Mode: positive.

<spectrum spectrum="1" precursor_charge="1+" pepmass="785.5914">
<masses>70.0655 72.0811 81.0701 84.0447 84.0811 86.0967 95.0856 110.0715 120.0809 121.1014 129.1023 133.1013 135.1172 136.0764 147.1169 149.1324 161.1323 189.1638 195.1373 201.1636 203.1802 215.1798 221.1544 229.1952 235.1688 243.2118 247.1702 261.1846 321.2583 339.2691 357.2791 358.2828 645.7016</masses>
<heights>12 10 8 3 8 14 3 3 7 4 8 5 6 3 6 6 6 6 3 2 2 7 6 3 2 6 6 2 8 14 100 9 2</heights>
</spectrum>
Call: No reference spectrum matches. Formula: undetermined. By mass alone: 161.1323 C12H17+, 149.1324 C11H17+, 147.1169 C11H15+, 135.1172 C10H15+, 133.1013 C10H13+, 129.1023 C6H13N2O+, 120.0809 C8H10N+, 86.0967 C5H12N+, 84.0811 C5H10N+, 81.0701 C6H9+, 72.0811 C4H10N+, 70.0655 C4H8N+. It comes off at 5.8 min.

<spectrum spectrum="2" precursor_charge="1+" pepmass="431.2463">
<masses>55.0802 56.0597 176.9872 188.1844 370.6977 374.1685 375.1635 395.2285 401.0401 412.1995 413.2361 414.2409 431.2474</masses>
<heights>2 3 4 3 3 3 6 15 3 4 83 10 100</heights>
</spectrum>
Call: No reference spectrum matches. Ranked ion formulas (unconfirmed): C23H35N4O2S+ (46% of fragment height). Losses from the precursor: H2O to 413.2361. It comes off at 5.8 min.

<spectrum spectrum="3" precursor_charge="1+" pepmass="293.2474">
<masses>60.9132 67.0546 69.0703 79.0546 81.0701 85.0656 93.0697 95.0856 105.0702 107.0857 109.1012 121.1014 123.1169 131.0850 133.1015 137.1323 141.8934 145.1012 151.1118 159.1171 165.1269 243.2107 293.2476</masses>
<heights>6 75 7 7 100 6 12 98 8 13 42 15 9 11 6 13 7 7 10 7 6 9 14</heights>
<assignment>"" "C5H7+" "C5H9+" "C6H7+" "C6H9+" "C5H9O+" "C7H9+" "C7H11+" "C8H9+" "C8H11+" "C8H13+" "C9H13+" "C9H15+" "C10H11+" "C10H13+" "C10H17+" "" "C11H13+" "C10H15O+" "C12H15+" "C11H17O+" "C18H27+ (loss of CH6O2)" "C19H33O2+ precursor"</assignment>
</spectrum>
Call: A weak lead: FA 18:3 methyl ester, C19H32O2, [M+H]+. It comes off at 5.8 min.

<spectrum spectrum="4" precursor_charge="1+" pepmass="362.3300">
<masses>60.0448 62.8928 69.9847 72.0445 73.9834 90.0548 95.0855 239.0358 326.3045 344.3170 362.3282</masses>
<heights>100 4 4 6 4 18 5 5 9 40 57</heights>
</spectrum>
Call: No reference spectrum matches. Formula: undetermined. By mass alone: 95.0855 C7H11+, 90.0548 C3H8NO2+, 72.0445 C3H6NO+, 60.0448 C2H6NO+. It comes off at 5.8 min.

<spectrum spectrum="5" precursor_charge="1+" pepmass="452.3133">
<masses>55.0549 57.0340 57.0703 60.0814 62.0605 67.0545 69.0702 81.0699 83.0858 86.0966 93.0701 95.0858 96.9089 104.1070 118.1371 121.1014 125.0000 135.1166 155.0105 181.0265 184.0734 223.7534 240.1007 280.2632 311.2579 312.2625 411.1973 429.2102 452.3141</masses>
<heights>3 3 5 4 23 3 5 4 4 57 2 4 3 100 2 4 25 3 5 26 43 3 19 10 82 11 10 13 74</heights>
<assignment>"" "" "C4H9+" "" "C2H8NO+" "" "C5H9+" "" "C6H11+" "C5H12N+" "" "C7H11+" "" "C5H14NO+" "" "C9H13+" "C2H6O4P+" "" "C3H8O5P+" "C5H10O5P+" "C5H15NO4P+" "" "C8H19NO5P+" "C18H34NO+" "C19H35O3+" "" "" "" "C22H47NO6P+ precursor"</assignment>
</spectrum>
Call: C22H47NO6P+; most likely C22H46NO6P as [M+H]+. No structure assigned. It comes off at 5.8 min.

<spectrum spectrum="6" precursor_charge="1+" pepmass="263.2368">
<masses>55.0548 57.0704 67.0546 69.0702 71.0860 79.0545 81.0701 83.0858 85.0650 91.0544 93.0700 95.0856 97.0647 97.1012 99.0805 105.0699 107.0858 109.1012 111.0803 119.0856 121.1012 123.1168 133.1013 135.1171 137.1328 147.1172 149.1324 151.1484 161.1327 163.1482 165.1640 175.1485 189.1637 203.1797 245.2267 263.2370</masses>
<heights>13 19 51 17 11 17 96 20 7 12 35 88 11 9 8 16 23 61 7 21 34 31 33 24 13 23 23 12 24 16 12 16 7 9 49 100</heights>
<assignment>"C4H7+" "C4H9+" "C5H7+" "C5H9+" "C5H11+" "C6H7+" "C6H9+" "C6H11+" "C5H9O+" "C7H7+" "C7H9+" "C7H11+" "C6H9O+" "C7H13+" "C6H11O+" "C8H9+" "C8H11+" "C8H13+" "C7H11O+" "C9H11+" "C9H13+" "C9H15+" "C10H13+" "C10H15+" "C10H17+" "C11H15+" "C11H17+" "C11H19+" "C12H17+" "C12H19+" "C12H21+ (loss of C6H10O)" "C13H19+ (loss of C5H12O)" "C14H21+ (loss of C4H10O)" "C15H23+ (loss of C3H8O)" "C18H29+ (loss of H2O)" "C18H31O+ precursor"</assignment>
</spectrum>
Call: The ion is C18H31O+. It comes off at 5.8 min.

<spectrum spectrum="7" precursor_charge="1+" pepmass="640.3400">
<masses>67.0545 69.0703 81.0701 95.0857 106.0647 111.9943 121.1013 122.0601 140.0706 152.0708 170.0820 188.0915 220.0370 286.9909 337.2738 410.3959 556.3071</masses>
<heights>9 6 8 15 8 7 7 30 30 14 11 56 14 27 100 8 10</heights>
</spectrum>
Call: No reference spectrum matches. Ranked ion formulas (unconfirmed): C36H51NO7P+ (96% of fragment height). By mass alone: 170.0820 C8H12NO3+, 152.0708 C8H10NO2+, 122.0601 C7H8NO+, 121.1013 C9H13+, 106.0647 C7H8N+, 95.0857 C7H11+, 81.0701 C6H9+, 69.0703 C5H9+, 67.0545 C5H7+. It comes off at 5.9 min.

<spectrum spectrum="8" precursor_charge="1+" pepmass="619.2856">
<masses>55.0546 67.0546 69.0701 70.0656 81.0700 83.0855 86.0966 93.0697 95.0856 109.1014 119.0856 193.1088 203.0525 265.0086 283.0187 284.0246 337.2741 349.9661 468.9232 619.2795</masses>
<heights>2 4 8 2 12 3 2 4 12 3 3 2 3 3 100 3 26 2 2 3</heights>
<assignment>"" "" "C5H9+" "" "C6H9+" "" "" "" "C7H11+" "" "" "" "" "" "C6H13NaO9P+" "" "C21H37O3+" "" "" "C27H49NaO12P+ precursor"</assignment>
</spectrum>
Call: A weak lead: LPI 18:2, C27H49O12P, [M+Na]+. A better scan would help confirm this. It comes off at 5.9 min.

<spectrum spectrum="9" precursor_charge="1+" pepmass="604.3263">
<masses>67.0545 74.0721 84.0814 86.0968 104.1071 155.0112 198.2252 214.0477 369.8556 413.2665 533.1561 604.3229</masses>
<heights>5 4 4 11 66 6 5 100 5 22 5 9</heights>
<assignment>"C5H7+" "" "C5H10N+" "C5H12N+" "C5H14NO+" "" "" "C10H9NNaO3+" "" "C24H38NaO4+" "" "C34H47NNaO7+ precursor"</assignment>
</spectrum>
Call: C34H47NNaO7+; most likely C34H47NO7 as [M+Na]+. No structure assigned. A better scan would help confirm this. It comes off at 5.9 min.
Candidates for C34H47NO7 [M+Na]+, with the chance of each: 12% CC(CCC(=O)O)C1CCC2C3C(O)CC4CC(OC(=O)CC5C(=O)Nc6ccccc65)CCC4(C)C3CC(O)C12C (in silico) | 88% other

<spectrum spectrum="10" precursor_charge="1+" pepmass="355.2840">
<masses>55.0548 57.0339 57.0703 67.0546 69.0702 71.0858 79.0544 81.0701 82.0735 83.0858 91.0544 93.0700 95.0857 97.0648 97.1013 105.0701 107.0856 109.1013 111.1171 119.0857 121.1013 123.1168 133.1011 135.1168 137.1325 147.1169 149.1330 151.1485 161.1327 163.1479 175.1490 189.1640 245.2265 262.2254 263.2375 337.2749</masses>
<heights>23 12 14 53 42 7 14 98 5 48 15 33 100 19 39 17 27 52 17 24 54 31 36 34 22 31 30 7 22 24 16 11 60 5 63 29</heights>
<assignment>"C4H7+" "C3H5O+" "C4H9+" "C5H7+" "C5H9+" "C5H11+" "C6H7+" "C6H9+" "" "C6H11+" "C7H7+" "C7H9+" "C7H11+" "C6H9O+" "C7H13+" "C8H9+" "C8H11+" "C8H13+" "C8H15+" "C9H11+" "C9H13+" "C9H15+" "C10H13+" "C10H15+" "C10H17+" "C11H15+" "C11H17+" "C11H19+" "C12H17+" "C12H19+" "C13H19+" "C14H21+" "C18H29+" "" "C18H31O+ (loss of C3H8O3)" "C21H37O3+ (loss of H2O)"</assignment>
</spectrum>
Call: C21H39O4+; most likely C21H38O4 as [M+H]+. No structure assigned. It comes off at 5.9 min.

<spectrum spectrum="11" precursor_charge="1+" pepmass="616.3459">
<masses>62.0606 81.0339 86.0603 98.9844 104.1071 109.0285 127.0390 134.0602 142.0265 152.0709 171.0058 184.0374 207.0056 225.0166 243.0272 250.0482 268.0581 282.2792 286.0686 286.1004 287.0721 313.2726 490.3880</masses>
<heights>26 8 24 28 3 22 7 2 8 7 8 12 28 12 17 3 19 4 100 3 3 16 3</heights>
<assignment>"C2H8NO+" "C5H5O+" "C4H8NO+" "H4O4P+" "" "C6H5O2+" "C6H7O3+" "" "C2H9NO4P+" "C8H10NO2+" "C3H8O6P+" "C4H11NO5P+" "C6H8O6P+" "C6H10O7P+" "C6H12O8P+" "" "C8H15NO7P+" "" "C8H17NO8P+" "" "" "C19H37O3+" ""</assignment>
</spectrum>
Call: Ion formula probably C27H55NO12P+. It comes off at 6.0 min.

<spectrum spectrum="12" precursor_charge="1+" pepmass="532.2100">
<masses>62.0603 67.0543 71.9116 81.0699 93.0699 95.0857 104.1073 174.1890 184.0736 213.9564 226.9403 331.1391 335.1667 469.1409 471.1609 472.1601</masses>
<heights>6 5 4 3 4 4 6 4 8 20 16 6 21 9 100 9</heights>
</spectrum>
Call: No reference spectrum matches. Formula: undetermined. By mass alone: 104.1073 C5H14NO+, 67.0543 C5H7+, 62.0603 C2H8NO+. It comes off at 6.0 min.

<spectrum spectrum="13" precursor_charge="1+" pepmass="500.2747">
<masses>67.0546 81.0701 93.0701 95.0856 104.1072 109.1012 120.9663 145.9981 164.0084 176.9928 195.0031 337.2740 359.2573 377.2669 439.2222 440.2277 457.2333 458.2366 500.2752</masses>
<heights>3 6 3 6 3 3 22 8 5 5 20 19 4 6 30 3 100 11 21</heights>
<assignment>"" "C6H9+" "" "C7H11+" "" "" "" "C2H6NNaO3P+" "C2H8NNaO4P+" "C3H7NaO5P+" "C3H9NaO6P+" "C21H37O3+" "C21H36NaO3+" "C21H38NaO4+" "C21H37NaO6P+ (loss of C2H7NO)" "" "C21H39NaO7P+ (loss of C2H5N)" "" "C23H44NNaO7P+ precursor"</assignment>
</spectrum>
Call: A weak lead: LPE 18:2, C23H44NO7P, [M+Na]+. It comes off at 6.0 min.

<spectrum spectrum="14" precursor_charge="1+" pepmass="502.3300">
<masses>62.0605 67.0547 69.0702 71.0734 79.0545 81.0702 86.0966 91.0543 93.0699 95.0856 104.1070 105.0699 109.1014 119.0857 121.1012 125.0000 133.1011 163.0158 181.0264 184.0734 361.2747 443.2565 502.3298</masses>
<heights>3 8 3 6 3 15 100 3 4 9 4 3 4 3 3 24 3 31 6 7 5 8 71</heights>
<assignment>"" "C5H7+" "" "" "" "C6H9+" "C5H12N+" "" "C7H9+" "C7H11+" "" "" "" "" "" "C2H6O4P+" "" "C5H8O4P+" "C5H10O5P+" "C5H15NO4P+" "C23H37O3+" "C23H40O6P+ (loss of C3H9N)" "C26H49NO6P+ precursor"</assignment>
</spectrum>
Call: C26H49NO6P+; most likely C26H48NO6P as [M+H]+. No structure assigned. It comes off at 6.0 min.

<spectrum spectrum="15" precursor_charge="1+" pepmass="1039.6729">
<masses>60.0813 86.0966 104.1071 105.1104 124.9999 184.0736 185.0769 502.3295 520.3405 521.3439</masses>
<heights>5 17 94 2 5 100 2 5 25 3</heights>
<assignment>"C3H10N+" "C5H12N+" "C5H14NO+" "" "C2H6O4P+" "C5H15NO4P+" "" "C26H49NO6P+" "" ""</assignment>
</spectrum>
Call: Ion formula probably C52H101N2O14P2+. Class: Glycerophospholipids. It comes off at 6.0 min.

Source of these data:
Organism: Mus musculus
Instrument: Q Exactive
Preparation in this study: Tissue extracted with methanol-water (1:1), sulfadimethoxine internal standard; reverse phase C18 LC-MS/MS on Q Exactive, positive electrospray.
Material: stomach
Method: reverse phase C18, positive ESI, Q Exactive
Extract: methanol-water (1:1)
Project: ABX 3D Mouse Plates 1-16
Repository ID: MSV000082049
